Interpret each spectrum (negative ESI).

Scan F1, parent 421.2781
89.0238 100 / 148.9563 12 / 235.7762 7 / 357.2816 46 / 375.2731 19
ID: Formula candidates: C25H41O3S- 0.40. The spectrum may be mixed. tR 1.4 min. Energy setting: 35.

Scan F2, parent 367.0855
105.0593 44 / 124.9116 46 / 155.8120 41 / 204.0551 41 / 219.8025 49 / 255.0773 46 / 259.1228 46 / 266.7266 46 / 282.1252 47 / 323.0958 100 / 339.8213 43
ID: [M-H]- of C20H17ClN2O3; best candidate, uncertain: O=C(O)C1CC(=C2CCN(c3ccccc3)C2=O)c2ccc(Cl)cc2N1. The spectrum may be mixed. tR 1.4 min. Energy setting: 35.

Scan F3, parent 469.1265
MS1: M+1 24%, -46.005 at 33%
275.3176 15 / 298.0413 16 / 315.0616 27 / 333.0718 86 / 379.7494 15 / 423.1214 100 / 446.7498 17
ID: Neutral losses: CH2O2 to 423.1214. Formula candidates: C23H21N2O9- 0.23; C20H25N2O9S- 0.22. tR 1.5 min. Energy setting: 35.

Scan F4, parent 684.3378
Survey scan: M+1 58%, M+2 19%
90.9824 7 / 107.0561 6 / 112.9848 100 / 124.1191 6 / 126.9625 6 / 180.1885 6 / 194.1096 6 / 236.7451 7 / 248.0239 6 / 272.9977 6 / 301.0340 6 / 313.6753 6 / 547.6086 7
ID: Formula candidates: C38H49ClF2N3O4- 0.24. tR 1.5 min. Energy setting: 35.

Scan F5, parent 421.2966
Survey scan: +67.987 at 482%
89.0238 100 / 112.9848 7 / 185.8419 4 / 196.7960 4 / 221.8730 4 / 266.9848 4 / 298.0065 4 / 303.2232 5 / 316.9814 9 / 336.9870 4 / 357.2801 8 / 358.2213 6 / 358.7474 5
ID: Formula candidates: C25H41O5- 0.23. tR 1.6 min. Energy setting: 35.

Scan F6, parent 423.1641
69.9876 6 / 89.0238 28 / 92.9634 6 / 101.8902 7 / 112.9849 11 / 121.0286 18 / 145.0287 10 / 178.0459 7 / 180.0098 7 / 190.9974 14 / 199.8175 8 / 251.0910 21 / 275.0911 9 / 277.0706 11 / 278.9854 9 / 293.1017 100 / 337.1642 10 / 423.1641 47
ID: Neutral losses: C3H2O3 to 337.1642. tR 1.6 min. Energy setting: 35.

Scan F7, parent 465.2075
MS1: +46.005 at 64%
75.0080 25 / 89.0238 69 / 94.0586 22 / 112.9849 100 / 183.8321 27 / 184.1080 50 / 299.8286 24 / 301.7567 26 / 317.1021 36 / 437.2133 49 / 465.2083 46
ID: Neutral losses: CO to 437.2133. tR 1.6 min. Energy setting: 35.

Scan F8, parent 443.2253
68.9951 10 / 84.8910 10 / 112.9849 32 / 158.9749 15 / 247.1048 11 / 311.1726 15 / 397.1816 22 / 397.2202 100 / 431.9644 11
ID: Neutral losses: CH2O2 to 397.2202. The spectrum may be mixed. tR 1.7 min. Energy setting: 35.

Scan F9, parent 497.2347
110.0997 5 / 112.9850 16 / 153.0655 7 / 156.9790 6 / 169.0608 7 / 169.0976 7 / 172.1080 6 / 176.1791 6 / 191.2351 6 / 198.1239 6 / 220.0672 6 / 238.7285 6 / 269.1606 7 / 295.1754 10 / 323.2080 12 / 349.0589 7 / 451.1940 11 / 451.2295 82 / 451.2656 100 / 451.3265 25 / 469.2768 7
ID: Neutral losses: CH2O2 to 451.2295. The spectrum may be mixed. tR 1.7 min. Energy setting: 35.

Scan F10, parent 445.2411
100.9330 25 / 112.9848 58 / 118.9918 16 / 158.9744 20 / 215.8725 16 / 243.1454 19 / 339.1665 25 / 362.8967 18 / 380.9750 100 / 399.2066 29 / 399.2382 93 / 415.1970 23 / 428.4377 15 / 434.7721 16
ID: Ion formula probably C22H37O9-. Some main peaks are unassigned, so the spectrum may be mixed. tR 1.7 min. Energy setting: 35.

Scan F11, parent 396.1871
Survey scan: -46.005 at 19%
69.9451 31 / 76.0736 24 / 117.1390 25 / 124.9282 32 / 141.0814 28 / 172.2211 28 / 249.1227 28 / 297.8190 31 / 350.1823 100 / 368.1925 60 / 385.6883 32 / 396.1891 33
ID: Neutral losses: CO to 368.1925, CH2O2 to 350.1823. tR 1.8 min. Energy setting: 35.

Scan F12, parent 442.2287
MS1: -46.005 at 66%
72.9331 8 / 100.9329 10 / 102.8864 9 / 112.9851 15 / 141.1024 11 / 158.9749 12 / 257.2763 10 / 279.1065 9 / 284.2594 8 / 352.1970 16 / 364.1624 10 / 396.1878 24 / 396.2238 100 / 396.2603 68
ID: Neutral losses: CH2O2 to 396.2238, C2H6O to 396.1878. tR 1.8 min. Energy setting: 35.

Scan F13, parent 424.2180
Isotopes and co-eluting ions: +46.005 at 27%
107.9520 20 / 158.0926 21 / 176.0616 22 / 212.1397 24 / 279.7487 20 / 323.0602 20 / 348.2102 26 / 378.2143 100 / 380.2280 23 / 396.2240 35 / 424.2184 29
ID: Neutral losses: CO to 396.2240, CO2 to 380.2280, CH2O2 to 378.2143. tR 1.8 min. Energy setting: 35.

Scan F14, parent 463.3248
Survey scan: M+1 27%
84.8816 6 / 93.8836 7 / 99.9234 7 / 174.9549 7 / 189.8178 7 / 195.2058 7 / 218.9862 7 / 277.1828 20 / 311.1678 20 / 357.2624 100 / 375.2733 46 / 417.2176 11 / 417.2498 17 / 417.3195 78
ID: Neutral losses: CH2O2 to 417.3195. Formula candidates: C28H47O3S- 0.39. tR 1.8 min. Energy setting: 35.

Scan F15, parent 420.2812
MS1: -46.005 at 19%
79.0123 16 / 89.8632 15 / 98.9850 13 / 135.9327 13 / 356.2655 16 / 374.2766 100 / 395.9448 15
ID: Neutral losses: CH2O2 to 374.2766, CH2O2 + H2O to 356.2655. tR 1.8 min. Energy setting: 35.

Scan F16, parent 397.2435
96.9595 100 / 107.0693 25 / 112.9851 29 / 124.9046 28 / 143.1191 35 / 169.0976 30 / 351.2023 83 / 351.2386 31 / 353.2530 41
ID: Neutral losses: CO2 to 353.2530, CH2O2 to 351.2386, C2H6O to 351.2023. The spectrum may be mixed. tR 1.8 min. Energy setting: 35.

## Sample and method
Source: Homo sapiens
Instrument: Obitrap ID-X Tribrid
Method: HILIC, negative ESI, metabolomics
Clinical group: deceased body donor
Decomposition stage: Skeletonised
Material: tibial bone
Time: 834 days post-mortem
Dataset: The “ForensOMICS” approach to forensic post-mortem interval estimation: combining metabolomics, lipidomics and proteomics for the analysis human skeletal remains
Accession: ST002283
